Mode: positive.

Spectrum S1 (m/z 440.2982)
70.065:52[C4H8N+] 72.081:19[C4H10N+] 86.097:35[C5H12N+] 110.071:18[C5H8N3+] 112.087:14[C5H10N3+] 120.081:14[C8H10N+] 155.082:13[C7H11N2O2+] 157.109:11[C6H13N4O+] 169.109:26[C7H13N4O+] 197.104:35[C8H13N4O2+] 214.130:18[C8H16N5O2+] 282.191:14 299.219:42[C13H27N6O2+] 326.230:14[C14H28N7O2+] 327.213:19 328.148:27 412.303:100[C19H38N7O3+ loss of CO] 440.300:63[precursor]
Tentative composition C20H38N7O4+. This ion alone may not settle the call. Eluted at 2.1 min.

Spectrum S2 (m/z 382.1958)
56.050:10[C3H6N+] 70.066:21[C4H8N+] 72.081:17[C4H10N+] 84.045:9[C4H6NO+] 84.081:18[C5H10N+] 86.097:60[C5H12N+] 87.055:12[C3H7N2O+] 104.053:13 110.071:48[C5H8N3+] 129.102:14 136.076:17[C8H10NO+] 165.055:11[C9H9O3+] 173.129:100[C8H17N2O2+] 182.081:14[C9H12NO3+] 201.123:19[C9H17N2O3+] 223.156:13 251.150:11 282.143:9
C18H28N3O6+; most likely C18H27N3O6 as [M+H]+. No structure assigned. Class: Polypeptides. Eluted at 2.1 min.
Chance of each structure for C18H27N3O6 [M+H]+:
Ser-Leu-Tyr, CC(C)CC(NC(=O)C(N)CO)C(=O)NC(Cc1ccc(O)cc1)C(=O)O: 30%
Ser-Ile-Tyr, CCC(C)C(NC(=O)C(N)CO)C(=O)NC(Cc1ccc(O)cc1)C(=O)O: 12%
other: 58%

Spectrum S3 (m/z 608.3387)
70.066:29[C4H8N+] 72.081:14[C4H10N+] 84.044:5[C4H6NO+] 84.081:5[C5H10N+] 86.097:18[C5H12N+] 102.055:4[C4H8NO2+] 104.053:5 110.071:5[C5H8N3+] 120.081:4[C8H10N+] 129.102:6 136.076:32[C8H10NO+] 321.189:5 367.195:26 420.260:18 466.264:25 491.296:4[C22H40N6NaO5+] 537.301:36[C23H42N6NaO7+ loss of C3H5NO] 608.339:100[precursor]
Tentative composition C26H47N7NaO8+. Eluted at 2.1 min.

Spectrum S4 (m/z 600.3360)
70.066:83[C4H8N+] 72.081:10[C4H10N+] 86.097:59[C5H12N+] 110.071:8[C5H8N3+] 118.087:9[C5H12NO2+] 127.087:8[C6H11N2O+] 129.102:8 131.118:19[C6H15N2O+] 136.076:12[C8H10NO+] 155.082:48[C7H11N2O2+] 187.108:18[C8H15N2O3+] 205.118:19[C8H17N2O4+] 242.114:29[C10H16N3O4+] 242.150:11[C11H20N3O3+] 244.130:8 341.182:13[C15H25N4O5+] 359.193:100[C15H27N4O6+] 360.197:11
C26H46N7O9+; most likely C26H45N7O9 as [M+H]+. No structure assigned. Eluted at 2.1 min.

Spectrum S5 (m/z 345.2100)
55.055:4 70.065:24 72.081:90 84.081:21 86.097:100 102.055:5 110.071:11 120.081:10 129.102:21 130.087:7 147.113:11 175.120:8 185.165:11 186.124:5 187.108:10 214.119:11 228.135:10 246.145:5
Small ions: 147.113 C6H15N2O2+, 130.087 C6H12NO2+, 120.081 C8H10N+, 110.071 C5H8N3+, 86.097 C5H12N+, 84.081 C5H10N+, 72.081 C4H10N+, 70.065 C4H8N+. Commonly read as 86.097 (leucine or isoleucine immonium), 84.081 (lysine or pipecolate immonium), 70.065 (proline immonium), though other structures fit. No confident formula. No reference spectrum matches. Eluted at 2.0 min.

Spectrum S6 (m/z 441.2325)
70.066:36[C4H8N+] 72.081:13[C4H10N+] 84.081:16[C5H10N+] 86.097:34[C5H12N+] 110.071:11[C5H8N3+] 120.081:10[C8H10N+] 129.102:14 155.082:13[C7H11N2O2+] 157.109:12[C6H13N4O+] 169.108:14[C7H13N4O+] 197.104:24[C8H13N4O2+] 214.130:11 229.080:36[C7H14N2NaO5+] 299.218:22 328.148:65[C12H23N3NaO6+] 412.303:43 413.308:14 441.233:100[precursor]
Tentative composition C18H34N4NaO7+. Eluted at 2.0 min.

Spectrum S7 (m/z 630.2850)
70.066:100[C4H8N+] 72.081:12[C4H10N+] 84.081:7[C5H10N+] 86.097:25[C5H12N+] 101.071:11[C4H9N2O+] 140.082:12[C6H10N3O+] 141.103:7[C7H13N2O+] 147.076:7[C5H11N2O3+] 158.093:12[C6H12N3O2+] 173.056:26[C6H9N2O4+] 175.119:44[C6H15N4O2+] 255.146:39[C11H19N4O3+] 256.149:7 288.084:13 343.209:42 458.240:8 592.216:7 630.285:32[precursor]
C24H40N9O11+; most likely C24H39N9O11 as [M+H]+. No structure assigned. Eluted at 2.0 min.

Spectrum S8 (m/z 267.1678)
53.080:1 70.065:5[C4H8N+] 72.081:2[C4H10N+] 84.081:6[C5H10N+] 86.097:8[C5H12N+] 110.071:3 120.081:11[C8H10N+] 129.103:1 141.975:1 154.047:3[C5H9NNaO3+] 154.084:31[C6H13NNaO2+] 211.233:2 246.046:1 267.168:100[precursor]
[M+Na]+ of C12H24N2O3; a weak lead is Leucylleucine, CC(C)CC(N)C(=O)NC(CC(C)C)C(=O)O or something close to it. Class: Carboxylic acids and derivatives. Eluted at 2.1 min.
Chance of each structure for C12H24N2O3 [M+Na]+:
Isoleucylisoleucine, CCC(C)C(N)C(=O)NC(C(=O)O)C(C)CC: 6%
H-Ile-Leu-OH, CCC(C)C(N)C(=O)NC(CC(C)C)C(=O)O: 4%
Leucylleucine, CC(C)CC(N)C(=O)NC(CC(C)C)C(=O)O: 4%
other: 86%

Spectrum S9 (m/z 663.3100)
70.066:6[C4H8N+] 72.081:5[C4H10N+] 84.044:4[C4H6NO+] 84.081:5[C5H10N+] 86.097:100[C5H12N+] 87.055:4[C3H7N2O+] 104.053:15 110.072:4[C5H8N3+] 120.081:6[C8H10N+] 129.103:4 131.082:4[C5H11N2O2+] 159.077:13[C6H11N2O3+] 169.134:4[C9H17N2O+] 198.087:5[C8H12N3O3+] 204.098:4[C7H14N3O4+] 272.160:22[C12H22N3O4+] 347.137:4 405.917:4
Tentative composition C29H43N8O10+. This ion alone may not settle the call. Eluted at 2.1 min.

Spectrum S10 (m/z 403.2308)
60.056:10 70.065:28[C4H8N+] 72.081:19[C4H10N+] 84.081:12[C5H10N+] 86.097:73[C5H12N+] 110.071:11[C5H8N3+] 112.087:10[C5H10N3+] 115.087:6[C5H11N2O+] 116.071:13[C5H10NO2+] 129.102:9 156.113:8[C7H14N3O+] 158.093:21[C6H12N3O2+] 175.119:70[C6H15N4O2+] 201.123:46[C9H17N2O3+] 271.176:6[C12H23N4O3+] 288.203:100[C12H26N5O3+] 289.205:7 403.231:52[precursor]
C16H31N6O6+; most likely C16H30N6O6 as [M+H]+. No structure assigned. Class: Polypeptides. Eluted at 2.1 min.
Chance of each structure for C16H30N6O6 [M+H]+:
aspartylleucylarginine, CC(C)CC(NC(=O)C(N)CC(=O)O)C(=O)NC(CCCN=C(N)N)C(=O)O: 30%
Asp-Ile-Arg, CCC(C)C(NC(=O)C(N)CC(=O)O)C(=O)NC(CCCN=C(N)N)C(=O)O: 25%
other: 45%

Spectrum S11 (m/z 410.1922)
70.065:7[C4H8N+] 72.081:5[C4H10N+] 84.081:6[C5H10N+] 86.097:46[C5H12N+] 120.081:4 129.103:3 136.076:19[C8H10NO+] 141.102:8[C7H13N2O+] 156.102:6[C8H14NO2+] 165.055:11[C9H9O3+] 182.081:18[C9H12NO3+] 183.113:10[C9H15N2O2+] 201.124:100[C9H17N2O3+] 202.127:4 211.105:10 229.119:13[C10H17N2O4+] 310.173:23 311.177:5
[M+H]+ of C19H27N3O7; a weak lead is Asp-Ile-Tyr, CCC(C)C(NC(=O)C(N)CC(=O)O)C(=O)NC(Cc1ccc(O)cc1)C(=O)O or something close to it. Class: Polypeptides. Eluted at 2.1 min.
Chance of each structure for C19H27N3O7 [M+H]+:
Asp-Ile-Tyr, CCC(C)C(NC(=O)C(N)CC(=O)O)C(=O)NC(Cc1ccc(O)cc1)C(=O)O: 32%
Asp-Leu-Tyr, CC(C)CC(NC(=O)C(N)CC(=O)O)C(=O)NC(Cc1ccc(O)cc1)C(=O)O: 8%
other: 60%

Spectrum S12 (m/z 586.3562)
70.065:10[C4H8N+] 72.081:100[C4H10N+] 129.102:15 143.118:6[C7H15N2O+] 157.098:8[C7H13N2O2+] 161.092:17[C6H13N2O3+] 171.113:10[C8H15N2O2+] 171.149:38[C9H19N2O+] 183.113:10[C9H15N2O2+] 199.144:27[C10H19N2O2+] 200.139:7[C9H18N3O2+] 228.135:46[C10H18N3O3+] 299.171:14 299.208:12[C14H27N4O3+] 327.202:34 398.229:6[C19H32N3O6+] 398.284:10 426.272:9[C20H36N5O5+]
C26H48N7O8+; most likely C26H47N7O8 as [M+H]+. No structure assigned. Eluted at 2.1 min.

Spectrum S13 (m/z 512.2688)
70.065:68[C4H8N+] 72.081:10[C4H10N+] 84.045:25[C4H6NO+] 84.081:32[C5H10N+] 86.097:40[C5H12N+] 102.055:19[C4H8NO2+] 110.071:47[C5H8N3+] 120.081:9[C8H10N+] 129.102:31 136.076:21[C8H10NO+] 156.077:10[C6H10N3O2+] 256.091:48[C8H15N3NaO5+] 267.110:10[C11H15N4O4+] 300.117:11[C10H19N3NaO6+] 369.176:38 413.203:27 468.244:20[C19H35N5NaO7+ loss of C2H4O] 512.271:100[precursor]
Tentative composition C21H39N5NaO8+. Eluted at 2.1 min.

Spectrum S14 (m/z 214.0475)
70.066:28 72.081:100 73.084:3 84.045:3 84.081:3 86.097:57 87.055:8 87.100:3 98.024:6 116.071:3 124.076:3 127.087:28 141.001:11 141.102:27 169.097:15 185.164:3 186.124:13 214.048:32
Composition C10H9NNaO3+; not identified further. This ion alone may not settle the call. Much of the strong signal is not assigned to this ion. Eluted at 2.2 min.

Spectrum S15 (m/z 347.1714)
70.066:44[C4H8N+] 72.081:59[C4H10N+] 74.060:7[C3H8NO+] 84.045:16[C4H6NO+] 84.081:37[C5H10N+] 86.097:100[C5H12N+] 88.039:14[C3H6NO2+] 110.071:14[C5H8N3+] 115.087:35[C5H11N2O+] 120.081:97[C8H10N+] 129.103:26 143.081:8[C6H11N2O2+] 159.092:19[C10H11N2+] 188.071:99[C11H10NO2+] 199.181:7 201.123:40[C9H17N2O3+] 205.097:39[C11H13N2O2+] 276.134:6[C14H18N3O3+ loss of C3H5NO]
[M+H]+ of C17H22N4O4; a weak lead is CC(N)C(=O)NC(C)C(=O)NC(Cc1c[nH]c2ccccc12)C(=O)O or something close to it. A better scan would help confirm this. Eluted at 2.1 min.
Chance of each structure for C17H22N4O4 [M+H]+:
CC(N)C(=O)NC(C)C(=O)NC(Cc1c[nH]c2ccccc12)C(=O)O: 56%
other: 44%

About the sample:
Source: Mus musculus
Instrument: Q Exactive
Run details: method: reverse phase C18, positive ESI, Q Exactive; extract: methanol-water (1:1); material: colon
Study: ABX 3D Mouse Plates 1-16
